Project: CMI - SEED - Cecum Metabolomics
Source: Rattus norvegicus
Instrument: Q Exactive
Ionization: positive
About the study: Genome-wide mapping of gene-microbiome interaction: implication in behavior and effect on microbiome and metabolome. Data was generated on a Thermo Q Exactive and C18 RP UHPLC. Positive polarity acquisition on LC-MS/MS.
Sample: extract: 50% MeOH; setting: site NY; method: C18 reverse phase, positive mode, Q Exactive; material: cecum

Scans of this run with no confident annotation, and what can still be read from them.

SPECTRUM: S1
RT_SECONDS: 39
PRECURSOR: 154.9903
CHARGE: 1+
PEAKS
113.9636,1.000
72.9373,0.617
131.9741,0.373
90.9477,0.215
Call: Likely inorganic or metal-containing ion.

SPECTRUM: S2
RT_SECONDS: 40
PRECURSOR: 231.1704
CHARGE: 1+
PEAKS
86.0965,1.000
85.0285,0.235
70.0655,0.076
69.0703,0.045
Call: Ion C11H23N2O3+, likely [M+H]+ of C11H22N2O3; structure open.
Possible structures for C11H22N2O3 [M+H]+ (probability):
H-Ile-Val-OH, CCC(C)C(N)C(=O)NC(C(=O)O)C(C)C: 0.11
Leucylvaline, CC(C)CC(N)C(=O)NC(C(=O)O)C(C)C: 0.05
other: 0.84
Fragment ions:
86.0965 = C5H12N+ (C6H11NO3 lost)
85.0285 = C4H5O2+ (C7H18N2O lost)
70.0655 = C4H8N+ (C7H15NO3 lost)
69.0703 = C5H9+ (C6H14N2O3 lost)

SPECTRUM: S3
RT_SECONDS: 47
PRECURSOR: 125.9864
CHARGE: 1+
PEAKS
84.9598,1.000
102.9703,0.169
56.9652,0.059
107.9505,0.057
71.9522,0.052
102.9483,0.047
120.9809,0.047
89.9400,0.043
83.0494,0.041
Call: Likely inorganic or metal-containing ion.

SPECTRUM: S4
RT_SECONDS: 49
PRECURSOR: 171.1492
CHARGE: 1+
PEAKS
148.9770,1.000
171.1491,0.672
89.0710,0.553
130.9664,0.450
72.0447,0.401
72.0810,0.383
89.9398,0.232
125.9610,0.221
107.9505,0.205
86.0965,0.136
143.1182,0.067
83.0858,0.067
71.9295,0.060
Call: Ion formula probably C9H19N2O+.

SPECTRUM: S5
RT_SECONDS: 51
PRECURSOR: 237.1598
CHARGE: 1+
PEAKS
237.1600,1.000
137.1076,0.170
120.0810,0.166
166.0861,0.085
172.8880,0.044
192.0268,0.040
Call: Ion C13H21N2O2+, likely [M+H]+ of C13H20N2O2; structure open.
Fragment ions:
237.1600 = C13H21N2O2+ (precursor)
166.0861 = C9H12NO2+ (C4H9N lost)
137.1076 = C8H13N2+ (C5H8O2 lost)
120.0810 = C8H10N+ (C5H11NO2 lost)

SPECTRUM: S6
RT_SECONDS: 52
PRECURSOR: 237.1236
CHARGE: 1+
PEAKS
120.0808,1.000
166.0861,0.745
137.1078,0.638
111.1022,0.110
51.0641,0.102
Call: [M+H]+ of C12H16N2O3; a weak lead is Ala-phe, CC(N)C(=O)NC(Cc1ccccc1)C(=O)O or something close to it. Likely class: Carboxylic acids and derivatives.
Possible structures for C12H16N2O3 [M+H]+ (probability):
Ala-phe, CC(N)C(=O)NC(Cc1ccccc1)C(=O)O: 0.65
beta-Ala-Phe, NCCC(=O)NC(Cc1ccccc1)C(=O)O: 0.06
other: 0.29
Fragment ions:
166.0861 = C9H12NO2+ (C3H5NO lost)
137.1078 = C8H13N2+ (C4H4O3 lost)
120.0808 = C8H10N+ (C4H7NO3 lost)

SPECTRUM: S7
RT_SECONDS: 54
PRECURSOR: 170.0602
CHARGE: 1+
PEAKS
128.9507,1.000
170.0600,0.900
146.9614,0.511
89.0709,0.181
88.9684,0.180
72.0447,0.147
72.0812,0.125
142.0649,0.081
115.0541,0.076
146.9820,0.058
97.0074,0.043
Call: Composition C11H8NO+; not identified further. Some main peaks are unassigned, so the spectrum may be mixed.

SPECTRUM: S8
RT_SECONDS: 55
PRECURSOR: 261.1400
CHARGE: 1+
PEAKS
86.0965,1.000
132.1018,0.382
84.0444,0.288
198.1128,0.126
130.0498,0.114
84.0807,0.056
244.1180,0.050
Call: Fragments with one fitting formula: 132.1018 C6H14NO2+, 86.0965 C5H12N+, 84.0807 C5H10N+, 84.0444 C4H6NO+. Possible markers: 86.0965 (leucine or isoleucine immonium), 84.0444 (glutamate or glutamine fragment).

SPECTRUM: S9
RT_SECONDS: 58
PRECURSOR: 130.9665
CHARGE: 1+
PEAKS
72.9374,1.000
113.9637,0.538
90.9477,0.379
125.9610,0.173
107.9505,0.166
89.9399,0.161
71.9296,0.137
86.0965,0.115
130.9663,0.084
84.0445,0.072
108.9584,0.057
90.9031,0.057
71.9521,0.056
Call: Likely inorganic or metal-containing ion.

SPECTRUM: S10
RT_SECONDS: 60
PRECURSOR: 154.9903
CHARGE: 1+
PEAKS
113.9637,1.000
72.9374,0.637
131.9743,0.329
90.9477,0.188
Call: Likely inorganic or metal-containing ion.

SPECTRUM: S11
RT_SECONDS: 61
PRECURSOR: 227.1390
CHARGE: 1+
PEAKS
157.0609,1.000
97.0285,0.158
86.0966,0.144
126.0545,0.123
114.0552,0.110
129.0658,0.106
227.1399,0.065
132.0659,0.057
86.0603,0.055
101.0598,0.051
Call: [M+H]+ of C11H18N2O3; best candidate, uncertain: pentobarbital, CCCC(C)C1(CC)C(=O)NC(=O)NC1=O.
Possible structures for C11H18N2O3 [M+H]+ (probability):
pentobarbital, CCCC(C)C1(CC)C(=O)NC(=O)NC1=O: 0.62
Amobarbital, CCC1(CCC(C)C)C(=O)N=C(O)NC1=O: 0.14
5-ethyl-5-pentan-3-yl-1,3-diazinane-2,4,6-trione, CCC(CC)C1(CC)C(=O)NC(=O)NC1=O: 0.08
other: 0.16
Fragment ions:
227.1399 = C11H19N2O3+ (precursor)
157.0609 = C6H9N2O3+ (C5H10 lost)
132.0659 = C5H10NO3+ (C6H9N lost)
129.0658 = C5H9N2O2+ (C6H10O lost)
126.0545 = C6H8NO2+ (C5H11NO lost)
114.0552 = C5H8NO2+ (C6H11NO lost)
101.0598 = C5H9O2+ (C6H10N2O lost)
97.0285 = C5H5O2+ (C6H14N2O lost)
86.0966 = C5H12N+ (C6H7NO3 lost)
86.0603 = C4H8NO+ (C7H11NO2 lost)

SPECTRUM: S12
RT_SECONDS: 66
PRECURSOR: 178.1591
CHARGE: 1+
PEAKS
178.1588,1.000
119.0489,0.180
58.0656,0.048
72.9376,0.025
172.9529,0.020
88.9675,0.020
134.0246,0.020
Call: Ion formula probably C12H20N+.

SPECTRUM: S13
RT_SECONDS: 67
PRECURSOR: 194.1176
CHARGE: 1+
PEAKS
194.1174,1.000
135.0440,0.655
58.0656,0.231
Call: [M]+ of C11H16NO2; best candidate, uncertain: (4-carboxyphenyl)methyl-trimethylazanium, C[N+](C)(C)Cc1ccc(C(=O)O)cc1.
Possible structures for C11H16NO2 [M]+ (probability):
(4-carboxyphenyl)methyl-trimethylazanium, C[N+](C)(C)Cc1ccc(C(=O)O)cc1: 0.58
(3-carboxyphenyl)methyl-trimethylazanium, C[N+](C)(C)Cc1cccc(C(=O)O)c1: 0.06
other: 0.36
Fragment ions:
194.1174 = C11H16NO2+ (precursor)
135.0440 = C8H7O2+ (C3H9N lost)
58.0656 = C3H8N+ (C8H8O2 lost)

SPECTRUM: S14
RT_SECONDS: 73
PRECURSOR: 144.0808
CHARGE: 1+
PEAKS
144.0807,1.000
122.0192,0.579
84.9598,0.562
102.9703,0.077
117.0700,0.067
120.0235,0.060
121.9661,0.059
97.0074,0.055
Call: Ion formula probably C10H10N+. This spectrum alone may not be enough to confirm it. Some main peaks are unassigned, so the spectrum may be mixed.

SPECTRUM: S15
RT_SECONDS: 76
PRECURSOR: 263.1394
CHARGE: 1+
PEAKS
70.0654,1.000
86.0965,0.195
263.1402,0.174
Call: Ion C14H19N2O3+, likely [M+H]+ of C14H18N2O3; structure open.
Possible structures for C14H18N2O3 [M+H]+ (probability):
Prolylyphenylalanine, O=C(O)C(Cc1ccccc1)NC(=O)C1CCCN1: 0.12
other: 0.88
Fragment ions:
263.1402 = C14H19N2O3+ (precursor)
86.0965 = C5H12N+ (C9H7NO3 lost)
70.0654 = C4H8N+ (C10H11NO3 lost)
